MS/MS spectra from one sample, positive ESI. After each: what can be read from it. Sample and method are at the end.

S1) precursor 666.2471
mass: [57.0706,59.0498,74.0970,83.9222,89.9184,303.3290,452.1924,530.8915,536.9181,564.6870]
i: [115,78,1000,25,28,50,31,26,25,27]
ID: Small ions: 74.0970 C4H12N+, 59.0498 C3H7O+, 57.0706 C4H9+. Tentative formulas, best first: C24H44NO20+, score 0.45. Retention time: 11.3 min.

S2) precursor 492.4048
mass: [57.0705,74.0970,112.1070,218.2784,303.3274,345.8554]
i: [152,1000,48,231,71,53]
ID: Tentative formulas, best first: C30H54NO4+, score 0.61. If right, neutral C30H53NO4, [M+H]+. Assuming C30H54NO4+: assigned ions: 74.0970 C4H12N+, 57.0705 C4H9+. Retention time: 11.3 min.

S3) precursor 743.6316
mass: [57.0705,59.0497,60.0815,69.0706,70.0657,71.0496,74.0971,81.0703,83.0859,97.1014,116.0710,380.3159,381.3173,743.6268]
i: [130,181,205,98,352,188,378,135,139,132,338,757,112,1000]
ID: Small ions: 116.0710 C5H10NO2+, 97.1014 C7H13+, 83.0859 C6H11+, 81.0703 C6H9+, 74.0971 C4H12N+, 71.0496 C4H7O+, 70.0657 C4H8N+, 69.0706 C5H9+, 60.0815 C3H10N+, 59.0497 C3H7O+, 57.0705 C4H9+. Retention time: 11.3 min.

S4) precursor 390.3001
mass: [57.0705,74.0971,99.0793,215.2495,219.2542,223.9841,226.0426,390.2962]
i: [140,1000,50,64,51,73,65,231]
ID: Best ion formula, uncertain: C24H40NO3+. Retention time: 11.4 min.
Peak formulas, by exact mass: 74.0971 C4H12N+; 57.0705 C4H9+

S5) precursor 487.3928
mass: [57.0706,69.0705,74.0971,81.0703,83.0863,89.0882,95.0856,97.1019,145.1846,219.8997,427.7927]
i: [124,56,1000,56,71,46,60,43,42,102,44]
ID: Small ions: 95.0856 C7H11+, 83.0863 C6H11+, 81.0703 C6H9+, 74.0971 C4H12N+, 69.0705 C5H9+, 57.0706 C4H9+. Tentative formulas, best first: C27H55N2O3S+, score 0.36. Retention time: 11.4 min.

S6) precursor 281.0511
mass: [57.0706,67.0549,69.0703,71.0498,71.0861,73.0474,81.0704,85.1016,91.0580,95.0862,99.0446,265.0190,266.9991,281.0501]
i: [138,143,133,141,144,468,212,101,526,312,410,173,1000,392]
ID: Reads as siloxane background ion. This scan alone may not settle the call. Retention time: 11.4 min.

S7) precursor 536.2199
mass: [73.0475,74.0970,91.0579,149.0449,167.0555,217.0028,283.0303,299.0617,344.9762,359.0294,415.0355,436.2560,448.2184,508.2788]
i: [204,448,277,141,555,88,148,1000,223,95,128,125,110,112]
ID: Reads as siloxane background ion. Retention time: 11.5 min.

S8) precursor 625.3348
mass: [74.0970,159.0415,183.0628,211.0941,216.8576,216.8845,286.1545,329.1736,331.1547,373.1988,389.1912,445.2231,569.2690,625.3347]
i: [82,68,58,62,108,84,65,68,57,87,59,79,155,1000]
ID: Small ions: 74.0970 C4H12N+. Retention time: 11.5 min.

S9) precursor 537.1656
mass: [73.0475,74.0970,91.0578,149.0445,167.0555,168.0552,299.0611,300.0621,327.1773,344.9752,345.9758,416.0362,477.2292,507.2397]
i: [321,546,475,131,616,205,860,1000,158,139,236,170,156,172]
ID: Reads as siloxane background ion. Retention time: 11.5 min.

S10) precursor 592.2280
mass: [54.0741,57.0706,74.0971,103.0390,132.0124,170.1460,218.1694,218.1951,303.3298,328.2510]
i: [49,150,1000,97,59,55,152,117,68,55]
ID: Small ions: 103.0390 C4H7O3+, 74.0971 C4H12N+, 57.0706 C4H9+. Retention time: 11.6 min.

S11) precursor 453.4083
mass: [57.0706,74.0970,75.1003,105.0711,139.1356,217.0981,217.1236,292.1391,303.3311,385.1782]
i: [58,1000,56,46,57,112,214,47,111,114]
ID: Small ions: 74.0970 C4H12N+, 57.0706 C4H9+. Retention time: 11.6 min.

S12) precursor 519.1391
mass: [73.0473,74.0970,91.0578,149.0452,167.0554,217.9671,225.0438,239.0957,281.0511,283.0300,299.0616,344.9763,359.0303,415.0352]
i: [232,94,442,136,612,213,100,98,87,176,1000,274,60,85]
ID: Reads as siloxane background ion. Retention time: 11.6 min.

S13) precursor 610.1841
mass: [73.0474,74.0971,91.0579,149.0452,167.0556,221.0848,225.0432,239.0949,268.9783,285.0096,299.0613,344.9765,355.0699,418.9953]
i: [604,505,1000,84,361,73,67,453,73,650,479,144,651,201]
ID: Reads as siloxane background ion. Retention time: 11.6 min.

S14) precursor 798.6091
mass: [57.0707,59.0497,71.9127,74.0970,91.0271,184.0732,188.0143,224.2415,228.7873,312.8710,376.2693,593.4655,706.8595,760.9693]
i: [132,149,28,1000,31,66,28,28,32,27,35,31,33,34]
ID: Small ions: 74.0970 C4H12N+, 59.0497 C3H7O+, 57.0707 C4H9+. Retention time: 11.7 min.

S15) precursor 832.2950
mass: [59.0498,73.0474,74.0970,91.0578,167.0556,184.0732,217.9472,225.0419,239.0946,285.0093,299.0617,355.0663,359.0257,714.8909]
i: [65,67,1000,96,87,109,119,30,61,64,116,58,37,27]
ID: Small ions: 74.0970 C4H12N+, 59.0498 C3H7O+. Retention time: 11.7 min.

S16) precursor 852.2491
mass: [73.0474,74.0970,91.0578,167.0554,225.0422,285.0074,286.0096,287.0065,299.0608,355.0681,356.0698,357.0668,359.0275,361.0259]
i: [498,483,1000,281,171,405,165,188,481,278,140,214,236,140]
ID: Reads as siloxane background ion. Retention time: 11.7 min.

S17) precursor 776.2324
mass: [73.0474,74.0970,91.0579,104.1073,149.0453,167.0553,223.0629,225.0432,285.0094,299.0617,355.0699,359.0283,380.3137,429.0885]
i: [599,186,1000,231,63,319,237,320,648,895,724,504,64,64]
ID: Reads as siloxane background ion. Retention time: 11.8 min.

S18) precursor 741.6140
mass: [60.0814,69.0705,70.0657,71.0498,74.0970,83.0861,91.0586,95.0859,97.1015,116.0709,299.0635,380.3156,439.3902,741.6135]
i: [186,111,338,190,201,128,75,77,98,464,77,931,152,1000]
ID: Small ions: 116.0709 C5H10NO2+, 97.1015 C7H13+, 95.0859 C7H11+, 83.0861 C6H11+, 74.0970 C4H12N+, 71.0498 C4H7O+, 70.0657 C4H8N+, 69.0705 C5H9+, 60.0814 C3H10N+. Retention time: 11.9 min.

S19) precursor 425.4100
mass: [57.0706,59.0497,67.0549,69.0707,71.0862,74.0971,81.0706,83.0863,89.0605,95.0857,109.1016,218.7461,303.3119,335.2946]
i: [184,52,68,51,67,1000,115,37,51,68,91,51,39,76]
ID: Tentative formulas, best first: C26H53N2O2+, score 0.85. If right, neutral C26H52N2O2, [M+H]+. Assuming C26H53N2O2+: assigned ions: 109.1016 C8H13+, 95.0857 C7H11+, 81.0706 C6H9+, 74.0971 C4H12N+, 71.0862 C5H11+, 69.0707 C5H9+, 67.0549 C5H7+, 59.0497 C3H7O+, 57.0706 C4H9+. Retention time: 11.9 min.

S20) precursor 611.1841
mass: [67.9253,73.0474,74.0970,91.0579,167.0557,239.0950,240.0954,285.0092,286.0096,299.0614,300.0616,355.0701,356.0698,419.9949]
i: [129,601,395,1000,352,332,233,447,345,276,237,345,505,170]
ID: Reads as siloxane background ion. Retention time: 12.0 min.

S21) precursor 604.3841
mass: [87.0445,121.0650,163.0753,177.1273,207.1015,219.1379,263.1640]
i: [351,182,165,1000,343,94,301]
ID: Likely Cc1cc(CCC(=O)OCCOCCOCCOC(=O)CCc2cc(C)c(O)c(C(C)(C)C)c2)cc(C(C)(C)C)c1O (C34H50O8, [M+NH4]+). Retention time: 12.0 min.
Ranked candidates for C34H50O8 [M+NH4]+: Cc1cc(CCC(=O)OCCOCCOCCOC(=O)CCc2cc(C)c(O)c(C(C)(C)C)c2)cc(C(C)(C)C)c1O: 85%; none of these: 15%
Peak formulas, by exact mass: 263.1640 C16H23O3+ from *CCOC(=O)CCc1cc(C)c(O)c(C(C)(C)C)c1; 219.1379 C14H19O2+ from *C(=O)CCc1cc(C)c(O)c(C(C)(C)C)c1; 207.1015 C12H15O3+; 177.1273 C12H17O+ from *Cc1cc(C)c(O)c(C(C)(C)C)c1; 163.0753 C10H11O2+; 121.0650 C8H9O+; 87.0445 C4H7O2+

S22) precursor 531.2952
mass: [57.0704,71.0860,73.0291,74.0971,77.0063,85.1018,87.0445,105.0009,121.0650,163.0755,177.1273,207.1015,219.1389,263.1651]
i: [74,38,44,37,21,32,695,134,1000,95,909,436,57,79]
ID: Likely Cc1cc(CCC(=O)OCCOCCOCCOC(=O)CCc2cc(C)c(O)c(C(C)(C)C)c2)ccc1O (C30H42O8, [M+H]+). Retention time: 12.0 min.
Ranked candidates for C30H42O8 [M+H]+: Cc1cc(CCC(=O)OCCOCCOCCOC(=O)CCc2cc(C)c(O)c(C(C)(C)C)c2)ccc1O: 71%; none of these: 29%
Peak formulas, by exact mass: 263.1651 C16H23O3+ from *CCOC(=O)CCc1cc(C)c(O)c(C(C)(C)C)c1; 219.1389 C14H19O2+ from *C(=O)CCc1cc(C)c(O)c(C(C)(C)C)c1; 207.1015 C12H15O3+ from *CCOC(=O)CCc1ccc(O)c(C)c1; 177.1273 C12H17O+ from *Cc1cc(C)c(O)c(C(C)(C)C)c1; 163.0755 C10H11O2+ from *C(=O)CCc1ccc(O)c(C)c1; 121.0650 C8H9O+ from *Cc1ccc(O)c(C)c1; 87.0445 C4H7O2+; 73.0291 C3H5O2+; 57.0704 C4H9+ from *C(C)(C)C

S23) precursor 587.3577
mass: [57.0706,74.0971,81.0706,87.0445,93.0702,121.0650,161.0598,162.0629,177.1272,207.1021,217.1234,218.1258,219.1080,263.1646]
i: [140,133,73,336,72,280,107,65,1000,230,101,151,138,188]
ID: Likely Cc1cc(CCC(=O)OCCOCCOCCOC(=O)CCc2cc(C)c(O)c(C(C)(C)C)c2)cc(C(C)(C)C)c1O (C34H50O8, [M+H]+). Likely class: Benzene and substituted derivatives. Retention time: 12.0 min.
Ranked candidates for C34H50O8 [M+H]+: Cc1cc(CCC(=O)OCCOCCOCCOC(=O)CCc2cc(C)c(O)c(C(C)(C)C)c2)cc(C(C)(C)C)c1O: 87%; none of these: 13%
Peak formulas, by exact mass: 263.1646 C16H23O3+ from *CCOC(=O)CCc1cc(C)c(O)c(C(C)(C)C)c1; 217.1234 C14H17O2+; 207.1021 C12H15O3+; 177.1272 C12H17O+ from *Cc1cc(C)c(O)c(C(C)(C)C)c1; 161.0598 C10H9O2+; 121.0650 C8H9O+; 93.0702 C7H9+; 87.0445 C4H7O2+; 81.0706 C6H9+; 57.0706 C4H9+ from *C(C)(C)C

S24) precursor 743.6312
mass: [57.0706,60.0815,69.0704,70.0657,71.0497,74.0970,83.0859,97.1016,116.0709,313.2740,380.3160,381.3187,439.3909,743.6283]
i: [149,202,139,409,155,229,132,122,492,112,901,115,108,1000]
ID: Small ions: 116.0709 C5H10NO2+, 97.1016 C7H13+, 83.0859 C6H11+, 74.0970 C4H12N+, 71.0497 C4H7O+, 70.0657 C4H8N+, 69.0704 C5H9+, 60.0815 C3H10N+, 57.0706 C4H9+. Tentative formulas, best first: C46H83N2O5+, score 0.19. Retention time: 12.1 min.

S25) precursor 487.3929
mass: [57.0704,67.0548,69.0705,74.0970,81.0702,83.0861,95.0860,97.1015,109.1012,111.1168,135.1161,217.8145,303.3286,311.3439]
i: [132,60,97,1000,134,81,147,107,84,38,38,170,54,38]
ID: Tentative formulas, best first: C27H55N2O3S+, score 0.72. If right, neutral C27H54N2O3S, [M+H]+. Assuming C27H55N2O3S+: main product ions: 109.1012 C8H13+, 97.1015 C7H13+, 95.0860 C7H11+, 83.0861 C6H11+, 81.0702 C6H9+, 74.0970 C4H12N+, 69.0705 C5H9+, 67.0548 C5H7+, 57.0704 C4H9+. Retention time: 12.1 min.

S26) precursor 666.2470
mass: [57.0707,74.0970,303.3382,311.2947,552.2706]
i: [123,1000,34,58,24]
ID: Small ions: 74.0970 C4H12N+, 57.0707 C4H9+. Retention time: 12.2 min.

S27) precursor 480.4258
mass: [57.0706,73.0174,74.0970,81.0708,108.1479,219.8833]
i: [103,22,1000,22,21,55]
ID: Small ions: 74.0970 C4H12N+, 57.0706 C4H9+. Retention time: 12.2 min.

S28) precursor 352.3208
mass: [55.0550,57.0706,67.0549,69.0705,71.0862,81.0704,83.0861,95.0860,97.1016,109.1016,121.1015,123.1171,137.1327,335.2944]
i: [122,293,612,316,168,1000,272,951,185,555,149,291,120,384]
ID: A weak lead: FA 22:3, C22H38O2, [M+NH4]+. Retention time: 12.2 min.
Peak formulas, by exact mass: 335.2944 C22H39O2+ (NH3 lost); 137.1327 C10H17+; 123.1171 C9H15+; 121.1015 C9H13+; 109.1016 C8H13+; 97.1016 C7H13+; 95.0860 C7H11+; 83.0861 C6H11+; 81.0704 C6H9+; 71.0862 C5H11+; 69.0705 C5H9+; 67.0549 C5H7+; 57.0706 C4H9+; 55.0550 C4H7+

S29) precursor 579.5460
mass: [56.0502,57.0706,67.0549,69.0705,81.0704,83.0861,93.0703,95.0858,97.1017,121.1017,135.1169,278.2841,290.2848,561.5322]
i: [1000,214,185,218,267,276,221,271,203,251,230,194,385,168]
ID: Tentative formulas, best first: C36H71N2O3+, score 0.88. If right, neutral C36H70N2O3, [M+H]+. Assuming C36H71N2O3+: main product ions: 290.2848 C20H36N+, 278.2841 C19H36N+, 135.1169 C10H15+, 121.1017 C9H13+, 97.1017 C7H13+, 95.0858 C7H11+, 93.0703 C7H9+, 83.0861 C6H11+, 81.0704 C6H9+, 69.0705 C5H9+, 67.0549 C5H7+, 57.0706 C4H9+, 56.0502 C3H6N+. Retention time: 12.3 min.

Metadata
Instrument: Q Exactive HF
Method: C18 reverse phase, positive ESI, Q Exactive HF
Run type: blank
Dataset: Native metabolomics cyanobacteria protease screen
